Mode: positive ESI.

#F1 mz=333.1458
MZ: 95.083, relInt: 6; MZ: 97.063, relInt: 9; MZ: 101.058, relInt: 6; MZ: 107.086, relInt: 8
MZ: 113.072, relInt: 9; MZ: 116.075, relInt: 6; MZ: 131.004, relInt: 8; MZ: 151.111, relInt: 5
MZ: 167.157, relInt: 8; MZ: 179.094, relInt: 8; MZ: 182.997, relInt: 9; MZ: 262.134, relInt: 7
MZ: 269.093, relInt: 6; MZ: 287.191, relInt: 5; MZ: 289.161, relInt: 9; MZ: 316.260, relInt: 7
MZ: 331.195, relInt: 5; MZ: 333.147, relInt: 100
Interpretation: The ion is C20H22NaO3+. This ion alone may not settle the call. RT = 5.8 min

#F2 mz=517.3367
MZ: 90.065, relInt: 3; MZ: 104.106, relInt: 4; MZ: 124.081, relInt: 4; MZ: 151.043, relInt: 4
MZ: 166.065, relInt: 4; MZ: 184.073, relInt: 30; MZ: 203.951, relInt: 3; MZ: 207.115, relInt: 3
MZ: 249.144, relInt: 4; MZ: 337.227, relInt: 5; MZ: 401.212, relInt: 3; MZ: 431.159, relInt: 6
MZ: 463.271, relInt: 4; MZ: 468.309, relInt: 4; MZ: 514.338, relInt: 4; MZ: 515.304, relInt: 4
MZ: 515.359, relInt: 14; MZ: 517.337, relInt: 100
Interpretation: By mass alone: 104.106 C5H14NO+. RT = 5.8 min

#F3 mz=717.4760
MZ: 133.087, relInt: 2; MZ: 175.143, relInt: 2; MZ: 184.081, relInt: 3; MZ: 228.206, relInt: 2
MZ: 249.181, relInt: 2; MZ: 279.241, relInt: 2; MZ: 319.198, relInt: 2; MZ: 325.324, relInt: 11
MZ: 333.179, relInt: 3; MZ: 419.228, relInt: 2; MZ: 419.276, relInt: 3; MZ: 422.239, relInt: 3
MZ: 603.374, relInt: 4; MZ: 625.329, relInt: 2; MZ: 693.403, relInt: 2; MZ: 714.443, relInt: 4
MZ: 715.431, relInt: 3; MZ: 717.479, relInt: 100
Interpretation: No annotation. RT = 5.9 min

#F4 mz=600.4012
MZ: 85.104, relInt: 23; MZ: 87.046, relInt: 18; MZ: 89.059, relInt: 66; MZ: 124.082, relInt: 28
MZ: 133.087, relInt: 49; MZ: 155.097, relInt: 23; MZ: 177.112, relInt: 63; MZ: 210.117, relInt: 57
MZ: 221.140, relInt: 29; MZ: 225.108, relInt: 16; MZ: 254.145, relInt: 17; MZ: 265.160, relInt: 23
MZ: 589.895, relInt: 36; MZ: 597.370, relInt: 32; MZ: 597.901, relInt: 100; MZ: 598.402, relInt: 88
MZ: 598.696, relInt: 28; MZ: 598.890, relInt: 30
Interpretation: By mass alone: 89.059 C4H9O2+. Often a marker: 89.059 (polyethylene glycol unit); isomers are possible. RT = 6.0 min

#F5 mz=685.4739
MZ: 89.060, relInt: 5, annotation: C4H9O2+; MZ: 133.086, relInt: 6; MZ: 177.112, relInt: 4; MZ: 227.201, relInt: 100, annotation: C14H27O2+
MZ: 228.204, relInt: 13; MZ: 359.280, relInt: 4; MZ: 685.474, relInt: 15, annotation: C34H69O13+ precursor
Interpretation: Likely CCCCCCCCCCCC(=O)OCCOCCOCCOCCOCCOCCOCCOCCOCCOCCOCCO or a close isomer (C34H68O13, [M+H]+). Class: Fatty Acyls. RT = 6.1 min.
Structure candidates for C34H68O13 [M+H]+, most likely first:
CCCCCCCCCCCC(=O)OCCOCCOCCOCCOCCOCCOCCOCCOCCOCCOCCO 0.74
other 0.26

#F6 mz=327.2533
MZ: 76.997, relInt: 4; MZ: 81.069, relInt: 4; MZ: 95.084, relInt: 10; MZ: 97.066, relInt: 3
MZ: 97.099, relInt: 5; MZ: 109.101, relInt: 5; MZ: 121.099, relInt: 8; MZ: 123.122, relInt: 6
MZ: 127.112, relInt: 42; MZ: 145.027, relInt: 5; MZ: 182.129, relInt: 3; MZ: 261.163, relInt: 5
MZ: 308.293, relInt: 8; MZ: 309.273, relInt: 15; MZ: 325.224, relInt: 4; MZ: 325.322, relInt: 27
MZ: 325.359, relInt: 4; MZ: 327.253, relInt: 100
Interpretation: Best ion formula, uncertain: C19H35O4+. RT = 6.8 min

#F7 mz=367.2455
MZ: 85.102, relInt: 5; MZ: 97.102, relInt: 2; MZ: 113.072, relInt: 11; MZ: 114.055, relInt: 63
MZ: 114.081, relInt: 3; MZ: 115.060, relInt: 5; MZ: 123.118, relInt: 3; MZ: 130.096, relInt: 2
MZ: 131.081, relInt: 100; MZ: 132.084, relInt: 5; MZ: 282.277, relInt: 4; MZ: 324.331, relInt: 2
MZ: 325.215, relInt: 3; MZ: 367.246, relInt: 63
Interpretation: Ranked ion formulas (unconfirmed): C17H31N6O3+, score 0.12. By mass alone: 131.081 C5H11N2O2+, 114.055 C5H8NO2+, 85.102 C6H13+. RT = 6.8 min

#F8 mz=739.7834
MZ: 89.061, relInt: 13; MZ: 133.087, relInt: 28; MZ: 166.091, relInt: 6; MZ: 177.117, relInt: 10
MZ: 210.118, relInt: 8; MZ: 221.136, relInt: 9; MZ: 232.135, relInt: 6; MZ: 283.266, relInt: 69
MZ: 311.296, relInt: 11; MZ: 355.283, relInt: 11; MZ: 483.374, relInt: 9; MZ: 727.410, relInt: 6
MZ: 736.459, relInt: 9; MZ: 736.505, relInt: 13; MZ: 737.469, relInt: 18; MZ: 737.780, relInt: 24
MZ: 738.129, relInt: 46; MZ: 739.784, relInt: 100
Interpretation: By mass alone: 89.061 C4H9O2+. Often a marker: 89.061 (polyethylene glycol unit); isomers are possible. RT = 6.8 min
